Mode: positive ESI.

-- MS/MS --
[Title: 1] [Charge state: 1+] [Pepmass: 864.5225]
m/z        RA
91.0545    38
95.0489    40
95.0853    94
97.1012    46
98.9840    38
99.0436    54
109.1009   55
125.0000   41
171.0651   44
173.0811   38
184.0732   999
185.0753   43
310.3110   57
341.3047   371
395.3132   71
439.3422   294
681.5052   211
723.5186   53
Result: By mass alone: 109.1009 C8H13+, 95.0853 C7H11+. RT = 34.0 min

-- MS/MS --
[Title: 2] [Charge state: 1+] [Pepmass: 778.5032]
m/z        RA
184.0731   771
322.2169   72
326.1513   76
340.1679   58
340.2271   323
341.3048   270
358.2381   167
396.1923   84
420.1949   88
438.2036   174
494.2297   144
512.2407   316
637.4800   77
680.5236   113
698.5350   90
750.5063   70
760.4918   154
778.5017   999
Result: Best ion formula, uncertain: C43H73NO9P+. RT = 33.9 min.
Assigned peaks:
- 184.0731 C5H15NO4P+
- 322.2169 C22H28NO+
- 326.1513 C16H25NO4P+
- 340.2271 C22H30NO2+
- 341.3048 C21H41O3+
- 358.2381 C22H32NO3+
- 396.1923 C20H31NO5P+
- 438.2036 C22H33NO6P+
- 494.2297 C25H37NO7P+
- 512.2407 C25H39NO8P+
- 680.5236 C43H70NO5+ (H3PO4 lost)
- 698.5350 C43H72NO6+ (HPO3 lost)
- 750.5063 C42H73NO8P+ (CO lost)
- 760.4918 C43H71NO8P+ (H2O lost)
- 778.5017 C43H73NO9P+ (precursor)

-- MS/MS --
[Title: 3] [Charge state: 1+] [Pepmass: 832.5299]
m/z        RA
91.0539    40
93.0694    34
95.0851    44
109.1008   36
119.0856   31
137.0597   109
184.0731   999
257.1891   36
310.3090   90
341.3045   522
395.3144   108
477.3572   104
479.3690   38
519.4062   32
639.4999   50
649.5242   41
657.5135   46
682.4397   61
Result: [M+H]+ of C43H78NO12P; a weak lead is CCCCCCCCCCCCCCCCCC(=O)OCC(COP(=O)(O)OCCN)OC(=O)CCCC=CCC1C2CC(OO2)C1C=CC(CCCCC)OO or something close to it. This scan alone may not settle the call. RT = 36.0 min.
Assigned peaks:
- 95.0851 C7H11+
- 137.0597 C8H9O2+
- 184.0731 C5H15NO4P+
- 310.3090 C20H40NO+
- 341.3045 C21H41O3+
- 395.3144 C24H43O4+
- 477.3572 C29H49O5+
- 649.5242 C36H73O9+ (C7H6NO3P lost)
Structure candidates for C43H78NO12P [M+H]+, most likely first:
- CCCCCCCCCCCCCCCCCC(=O)OCC(COP(=O)(O)OCCN)OC(=O)CCCC=CCC1C2CC(OO2)C1C=CC(CCCCC)OO (0.15)
- CCC=CCC(O)C=CC1OC(O)CC(O)C1CC=CCCCC(=O)OC(COC(=O)CCCCCCCCCCCCCCCCC)COP(=O)(O)OCCN (0.04)
- CCCCCCC=CCCCCCCCCCC(=O)OC(COC(=O)CCCC=CCC1C(O)CC(O)OC1C=CC(O)CCCCC)COP(=O)(O)OCCN (0.03)
- not listed (0.78)

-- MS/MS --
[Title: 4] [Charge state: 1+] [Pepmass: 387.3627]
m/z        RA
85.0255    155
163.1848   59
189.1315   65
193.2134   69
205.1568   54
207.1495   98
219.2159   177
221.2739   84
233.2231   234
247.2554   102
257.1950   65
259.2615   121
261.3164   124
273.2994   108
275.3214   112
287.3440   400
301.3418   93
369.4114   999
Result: The ion is C27H47O+. This scan alone may not settle the call. Some main peaks are unassigned, so the spectrum may be mixed. RT = 34.9 min

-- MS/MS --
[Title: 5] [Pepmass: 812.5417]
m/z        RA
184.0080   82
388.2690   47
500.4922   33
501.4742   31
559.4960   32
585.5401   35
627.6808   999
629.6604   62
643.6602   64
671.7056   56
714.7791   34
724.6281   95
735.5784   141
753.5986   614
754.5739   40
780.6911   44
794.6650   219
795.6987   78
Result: Best ion formula, uncertain: C44H79NO10P+. Some main peaks are unassigned, so the spectrum may be mixed. RT = 37.7 min

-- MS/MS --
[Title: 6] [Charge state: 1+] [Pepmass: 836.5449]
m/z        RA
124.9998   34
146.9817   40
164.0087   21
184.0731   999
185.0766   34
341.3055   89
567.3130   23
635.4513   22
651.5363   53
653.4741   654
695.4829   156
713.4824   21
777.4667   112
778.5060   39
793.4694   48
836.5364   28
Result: [M+H]+ of C46H78NO10P; a weak lead is CCCc1oc(CCCCCCCCC(=O)OCC(COP(=O)([O-])OCC[N+](C)(C)C)OC(=O)CCCC=CCC=CCC=CCC=CCCCCCO)c(C)c1C or something close to it. RT = 34.3 min.
Assigned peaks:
- 184.0731 C5H15NO4P+
- 341.3055 C21H41O3+
- 777.4667 C43H70O10P+ (C3H9N lost)
- 836.5364 C46H79NO10P+ (precursor)

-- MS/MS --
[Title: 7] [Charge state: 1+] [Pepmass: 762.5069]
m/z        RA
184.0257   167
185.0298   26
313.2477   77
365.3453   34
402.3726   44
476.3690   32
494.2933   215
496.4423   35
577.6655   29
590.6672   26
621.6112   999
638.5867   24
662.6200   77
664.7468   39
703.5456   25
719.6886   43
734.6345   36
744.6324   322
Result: The ion is C43H73NO8P+. This scan alone may not settle the call. Some main peaks are unassigned, so the spectrum may be mixed. RT = 36.7 min

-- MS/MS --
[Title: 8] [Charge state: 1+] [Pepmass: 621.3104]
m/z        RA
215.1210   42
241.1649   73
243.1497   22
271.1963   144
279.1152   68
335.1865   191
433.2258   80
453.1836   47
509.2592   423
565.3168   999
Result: Ion C33H51O7P2+, likely [M+H]+ of C33H50O7P2; structure open. This scan alone may not settle the call. RT = 36.6 min.
Assigned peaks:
- 433.2258 C21H39O5P2+ (C12H12O2 lost)
- 509.2592 C27H43O5P2+ (C6H8O2 lost)
- 565.3168 C31H51O5P2+ (C2O2 lost)
Structure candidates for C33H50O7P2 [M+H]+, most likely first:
- CC(C)(C)c1ccc(OP2OCC3(CO2)COP(=O)(Oc2ccc(C(C)(C)C)cc2C(C)(C)C)OC3)c(C(C)(C)C)c1 (0.29)
- CC(C)(C)c1ccc(OP2(=O)OCC3(CO2)COP(=O)(c2ccc(C(C)(C)C)cc2C(C)(C)C)OC3)c(C(C)(C)C)c1 (in silico) (0.03)
- not listed (0.68)

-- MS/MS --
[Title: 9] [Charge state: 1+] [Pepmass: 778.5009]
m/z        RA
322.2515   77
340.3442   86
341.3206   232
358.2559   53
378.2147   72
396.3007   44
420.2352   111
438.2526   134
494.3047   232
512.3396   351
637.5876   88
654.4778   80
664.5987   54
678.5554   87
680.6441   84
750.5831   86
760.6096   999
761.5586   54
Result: Best ion formula, uncertain: C43H73NO9P+. This scan alone may not settle the call. RT = 35.9 min.
Assigned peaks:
- 341.3206 C25H41+
- 438.2526 C24H39O5P+•
- 494.3047 C27H45NO5P+
- 512.3396 C31H46NO5+

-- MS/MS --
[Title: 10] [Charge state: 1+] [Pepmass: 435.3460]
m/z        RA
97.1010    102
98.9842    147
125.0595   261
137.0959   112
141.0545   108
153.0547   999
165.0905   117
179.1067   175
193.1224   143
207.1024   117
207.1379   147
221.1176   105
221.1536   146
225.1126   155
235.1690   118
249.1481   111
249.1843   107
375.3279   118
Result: Best ion formula, uncertain: C27H47O4+. RT = 35.6 min.
Assigned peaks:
- 97.1010 C7H13+
- 125.0595 C7H9O2+
- 137.0959 C9H13O+
- 141.0545 C7H9O3+
- 153.0547 C8H9O3+
- 165.0905 C10H13O2+
- 179.1067 C11H15O2+
- 193.1224 C12H17O2+
- 207.1024 C12H15O3+
- 207.1379 C13H19O2+
- 221.1176 C13H17O3+
- 221.1536 C14H21O2+
- 225.1126 C12H17O4+
- 235.1690 C15H23O2+
- 249.1481 C15H21O3+ (C12H26O lost)
- 249.1843 C16H25O2+ (C11H22O2 lost)
- 375.3279 C25H43O2+ (C2H4O2 lost)

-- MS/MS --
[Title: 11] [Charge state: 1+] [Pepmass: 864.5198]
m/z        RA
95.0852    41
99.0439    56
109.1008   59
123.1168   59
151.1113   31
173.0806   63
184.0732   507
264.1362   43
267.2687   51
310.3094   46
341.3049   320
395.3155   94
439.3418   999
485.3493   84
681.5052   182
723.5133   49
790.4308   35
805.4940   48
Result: By mass alone: 123.1168 C9H15+, 109.1008 C8H13+. RT = 36.0 min

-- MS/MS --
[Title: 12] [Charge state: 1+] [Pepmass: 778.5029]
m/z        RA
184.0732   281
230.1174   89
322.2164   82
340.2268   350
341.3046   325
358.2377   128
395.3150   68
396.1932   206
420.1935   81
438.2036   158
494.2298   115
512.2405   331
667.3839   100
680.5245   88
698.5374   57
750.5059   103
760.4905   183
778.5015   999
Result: Best ion formula, uncertain: C43H73NO9P+. RT = 34.8 min.
Assigned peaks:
- 184.0732 C5H15NO4P+
- 230.1174 C14H16NO2+
- 322.2164 C22H28NO+
- 340.2268 C22H30NO2+
- 341.3046 C21H41O3+
- 358.2377 C22H32NO3+
- 395.3150 C24H43O4+
- 438.2036 C22H33NO6P+
- 494.2298 C25H37NO7P+
- 512.2405 C25H39NO8P+
- 667.3839 C35H58NO9P+•
- 680.5245 C43H70NO5+ (H3PO4 lost)
- 698.5374 C43H72NO6+ (HPO3 lost)
- 750.5059 C42H73NO8P+ (CO lost)
- 760.4905 C43H71NO8P+ (H2O lost)
- 778.5015 C43H73NO9P+ (precursor)

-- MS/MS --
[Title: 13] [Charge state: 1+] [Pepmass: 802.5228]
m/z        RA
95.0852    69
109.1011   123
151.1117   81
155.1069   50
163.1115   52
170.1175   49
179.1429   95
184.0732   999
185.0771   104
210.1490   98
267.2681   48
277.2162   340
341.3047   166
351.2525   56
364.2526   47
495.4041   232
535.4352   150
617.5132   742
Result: Likely the lipid PS 36:3;O (C42H76NO11P, [M+H]+). RT = 34.0 min.
Assigned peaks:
- 95.0852 C7H11+
- 109.1011 C8H13+
- 151.1117 C10H15O+
- 155.1069 C9H15O2+
- 163.1115 C11H15O+
- 170.1175 C9H16NO2+
- 179.1429 C12H19O+
- 184.0732 C5H15NO4P+
- 210.1490 C12H20NO2+
- 267.2681 C18H35O+
- 277.2162 C18H29O2+
- 341.3047 C21H41O3+
- 351.2525 C21H35O4+
- 495.4041 C30H55O5+
- 535.4352 C33H59O5+
- 617.5132 C39H69O5+ (C3H8NO6P lost)

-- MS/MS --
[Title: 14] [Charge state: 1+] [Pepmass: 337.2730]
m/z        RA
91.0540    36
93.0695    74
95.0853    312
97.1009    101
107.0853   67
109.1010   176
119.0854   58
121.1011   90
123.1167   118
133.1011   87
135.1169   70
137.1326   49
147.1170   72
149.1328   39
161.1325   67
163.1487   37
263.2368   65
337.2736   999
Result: Likely the lipid MG 18:2 (C21H38O4, [M+H-H2O]+). RT = 35.8 min.
Assigned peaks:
- 91.0540 C7H7+
- 93.0695 C7H9+
- 95.0853 C7H11+
- 97.1009 C7H13+
- 107.0853 C8H11+
- 109.1010 C8H13+
- 119.0854 C9H11+
- 121.1011 C9H13+
- 123.1167 C9H15+
- 133.1011 C10H13+
- 135.1169 C10H15+
- 137.1326 C10H17+
- 147.1170 C11H15+ (C10H22O3 lost)
- 149.1328 C11H17+ (C10H20O3 lost)
- 161.1325 C12H17+ (C9H20O3 lost)
- 163.1487 C12H19+ (C9H18O3 lost)
- 263.2368 C18H31O+ (C3H6O2 lost)
- 337.2736 C21H37O3+ (precursor)

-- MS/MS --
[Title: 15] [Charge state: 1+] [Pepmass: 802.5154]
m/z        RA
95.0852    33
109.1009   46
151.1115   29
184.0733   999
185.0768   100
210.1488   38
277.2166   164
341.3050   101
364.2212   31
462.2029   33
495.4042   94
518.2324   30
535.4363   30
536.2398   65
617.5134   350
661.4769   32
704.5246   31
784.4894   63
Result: Likely the lipid PS 36:3;O (C42H76NO11P, [M+H]+). RT = 35.1 min.
Assigned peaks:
- 109.1009 C8H13+
- 184.0733 C5H15NO4P+
- 277.2166 C18H29O2+
- 341.3050 C21H41O3+
- 495.4042 C30H55O5+
- 617.5134 C39H69O5+ (C3H8NO6P lost)

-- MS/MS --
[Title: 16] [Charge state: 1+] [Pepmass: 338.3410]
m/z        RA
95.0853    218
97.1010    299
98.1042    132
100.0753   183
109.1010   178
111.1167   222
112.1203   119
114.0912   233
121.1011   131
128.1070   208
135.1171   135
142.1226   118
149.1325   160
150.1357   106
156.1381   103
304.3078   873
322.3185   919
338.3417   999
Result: The ion is C22H44NO+. RT = 37.2 min.
Assigned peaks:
- 95.0853 C7H11+
- 97.1010 C7H13+
- 100.0753 C5H10NO+
- 109.1010 C8H13+
- 111.1167 C8H15+
- 114.0912 C6H12NO+
- 121.1011 C9H13+
- 128.1070 C7H14NO+
- 135.1171 C10H15+
- 142.1226 C8H16NO+ (C14H28 lost)
- 149.1325 C11H17+ (C11H27NO lost)
- 156.1381 C9H18NO+ (C13H26 lost)
- 338.3417 C22H44NO+ (precursor)

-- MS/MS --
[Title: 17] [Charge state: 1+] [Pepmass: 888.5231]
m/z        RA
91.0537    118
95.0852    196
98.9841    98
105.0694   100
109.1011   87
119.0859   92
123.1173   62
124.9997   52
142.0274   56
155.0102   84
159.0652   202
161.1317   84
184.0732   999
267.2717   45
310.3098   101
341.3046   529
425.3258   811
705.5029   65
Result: By mass alone: 161.1317 C12H17+, 123.1173 C9H15+, 119.0859 C9H11+, 109.1011 C8H13+, 105.0694 C8H9+, 95.0852 C7H11+, 91.0537 C7H7+. RT = 34.9 min

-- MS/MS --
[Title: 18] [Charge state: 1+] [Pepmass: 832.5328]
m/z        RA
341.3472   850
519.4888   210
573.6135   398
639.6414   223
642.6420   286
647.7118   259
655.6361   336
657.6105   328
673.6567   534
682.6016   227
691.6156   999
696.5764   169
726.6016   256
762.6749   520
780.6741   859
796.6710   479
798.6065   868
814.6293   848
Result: Best ion formula, uncertain: C43H79NO12P+. This scan alone may not settle the call. Some main peaks are unassigned, so the spectrum may be mixed. RT = 33.9 min

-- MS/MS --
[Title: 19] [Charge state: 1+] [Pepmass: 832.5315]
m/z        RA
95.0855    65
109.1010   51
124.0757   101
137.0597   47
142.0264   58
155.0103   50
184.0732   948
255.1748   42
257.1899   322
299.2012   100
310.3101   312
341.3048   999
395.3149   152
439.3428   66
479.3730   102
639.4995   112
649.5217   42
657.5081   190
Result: [M+H]+ of C43H78NO12P; a weak lead is CCCCCCCCCCCCCCCCCC(=O)OCC(COP(=O)(O)OCCN)OC(=O)CCCC=CCC1C2CC(OO2)C1C=CC(CCCCC)OO or something close to it. RT = 37.0 min.
Assigned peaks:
- 95.0855 C7H11+
- 109.1010 C8H13+
- 124.0757 C7H10NO+
- 137.0597 C8H9O2+
- 142.0264 C2H9NO4P+
- 155.0103 C3H8O5P+
- 184.0732 C5H15NO4P+
- 255.1748 C18H23O+
- 257.1899 C18H25O+
- 299.2012 C20H27O2+
- 310.3101 C20H40NO+
- 341.3048 C21H41O3+
- 395.3149 C24H43O4+
- 439.3428 C26H47O5+
- 479.3730 C29H51O5+
- 649.5217 C36H73O9+ (C7H6NO3P lost)
Structure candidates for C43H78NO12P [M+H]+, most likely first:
- CCCCCCCCCCCCCCCCCC(=O)OCC(COP(=O)(O)OCCN)OC(=O)CCCC=CCC1C2CC(OO2)C1C=CC(CCCCC)OO (0.20)
- CCC=CCC(O)C=CC1OC(O)CC(O)C1CC=CCCCC(=O)OC(COC(=O)CCCCCCCCCCCCCCCCC)COP(=O)(O)OCCN (0.06)
- CCCCCCC=CCCCCCCCCCC(=O)OC(COC(=O)CCCC=CCC1C(O)CC(O)OC1C=CC(O)CCCCC)COP(=O)(O)OCCN (0.05)
- not listed (0.69)

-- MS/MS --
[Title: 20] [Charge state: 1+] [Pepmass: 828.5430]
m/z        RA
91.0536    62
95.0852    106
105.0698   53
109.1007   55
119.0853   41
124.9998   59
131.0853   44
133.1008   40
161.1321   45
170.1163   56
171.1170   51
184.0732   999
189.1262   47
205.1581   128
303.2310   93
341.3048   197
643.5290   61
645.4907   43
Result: By mass alone: 171.1170 C13H15+, 109.1007 C8H13+, 105.0698 C8H9+, 95.0852 C7H11+, 91.0536 C7H7+. RT = 36.0 min

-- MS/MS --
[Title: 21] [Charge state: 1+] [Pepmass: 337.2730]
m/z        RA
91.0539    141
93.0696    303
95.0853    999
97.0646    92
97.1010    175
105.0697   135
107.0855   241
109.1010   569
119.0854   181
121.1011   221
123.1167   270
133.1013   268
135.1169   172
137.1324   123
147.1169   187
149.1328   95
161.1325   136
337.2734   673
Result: Likely the lipid MG 18:2 (C21H38O4, [M+H-H2O]+). RT = 36.8 min.
Assigned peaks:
- 91.0539 C7H7+
- 93.0696 C7H9+
- 95.0853 C7H11+
- 97.0646 C6H9O+
- 97.1010 C7H13+
- 105.0697 C8H9+
- 107.0855 C8H11+
- 109.1010 C8H13+
- 119.0854 C9H11+
- 121.1011 C9H13+
- 123.1167 C9H15+
- 133.1013 C10H13+
- 135.1169 C10H15+
- 137.1324 C10H17+
- 147.1169 C11H15+ (C10H22O3 lost)
- 149.1328 C11H17+ (C10H20O3 lost)
- 161.1325 C12H17+ (C9H20O3 lost)
- 337.2734 C21H37O3+ (precursor)

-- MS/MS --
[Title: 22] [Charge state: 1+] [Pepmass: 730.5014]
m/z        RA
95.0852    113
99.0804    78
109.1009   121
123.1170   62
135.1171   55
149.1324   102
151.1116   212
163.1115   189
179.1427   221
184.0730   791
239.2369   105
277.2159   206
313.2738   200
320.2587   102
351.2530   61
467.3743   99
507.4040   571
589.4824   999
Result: Best ion formula, uncertain: C39H73NO9P+. Likely class: Glycerophospholipids. RT = 36.7 min.
Assigned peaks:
- 95.0852 C7H11+
- 99.0804 C6H11O+
- 109.1009 C8H13+
- 123.1170 C9H15+
- 135.1171 C10H15+
- 149.1324 C11H17+
- 151.1116 C10H15O+
- 163.1115 C11H15O+
- 179.1427 C12H19O+
- 184.0730 C5H15NO4P+
- 239.2369 C16H31O+
- 277.2159 C18H29O2+
- 313.2738 C19H37O3+
- 320.2587 C20H34NO2+
- 351.2530 C21H35O4+
- 467.3743 C28H51O5+
- 507.4040 C31H55O5+
- 589.4824 C37H65O5+ (C2H8NO4P lost)

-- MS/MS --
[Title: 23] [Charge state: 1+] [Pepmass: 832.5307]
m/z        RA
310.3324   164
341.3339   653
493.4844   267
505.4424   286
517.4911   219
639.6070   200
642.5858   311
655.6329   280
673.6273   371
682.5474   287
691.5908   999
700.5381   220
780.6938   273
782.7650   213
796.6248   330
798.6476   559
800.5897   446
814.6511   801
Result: Best ion formula, uncertain: C43H79NO12P+. This scan alone may not settle the call. Some main peaks are unassigned, so the spectrum may be mixed. RT = 35.0 min

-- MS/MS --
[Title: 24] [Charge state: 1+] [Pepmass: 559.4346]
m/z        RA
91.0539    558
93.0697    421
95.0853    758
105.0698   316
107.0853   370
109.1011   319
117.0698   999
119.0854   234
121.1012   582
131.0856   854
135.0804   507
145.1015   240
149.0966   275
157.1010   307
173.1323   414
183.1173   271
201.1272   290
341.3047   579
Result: Best ion formula, uncertain: C35H59O5+. RT = 33.6 min.
Assigned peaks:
- 91.0539 C7H7+
- 93.0697 C7H9+
- 95.0853 C7H11+
- 105.0698 C8H9+
- 107.0853 C8H11+
- 109.1011 C8H13+
- 117.0698 C9H9+
- 119.0854 C9H11+
- 121.1012 C9H13+
- 131.0856 C10H11+
- 135.0804 C9H11O+
- 145.1015 C11H13+
- 149.0966 C10H13O+
- 157.1010 C12H13+
- 173.1323 C13H17+
- 183.1173 C14H15+
- 201.1272 C14H17O+
- 341.3047 C21H41O3+

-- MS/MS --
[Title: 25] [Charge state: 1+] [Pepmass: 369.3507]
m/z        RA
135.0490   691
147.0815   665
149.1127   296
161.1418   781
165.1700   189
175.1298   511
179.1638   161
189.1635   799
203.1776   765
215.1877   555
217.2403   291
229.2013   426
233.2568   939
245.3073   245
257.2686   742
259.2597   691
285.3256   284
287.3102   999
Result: The ion is C27H45+. This scan alone may not settle the call. Some main peaks are unassigned, so the spectrum may be mixed. RT = 34.3 min

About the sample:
Sample origin: Papio anubis
Mass spectrometer: LTQ Orbitrap Velos (Thermo Scientific)
Preparation in this study: Lipid extraction from fetal left ventricle tissue; nanoACQUITY UPLC HSS T3 reverse-phase column, positive ESI, LTQ Orbitrap Velos, m/z 200-2000.
Material: fetal cardiac tissue
Data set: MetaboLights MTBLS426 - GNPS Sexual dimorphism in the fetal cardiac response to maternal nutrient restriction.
Keywords: Papio anubis
Accession: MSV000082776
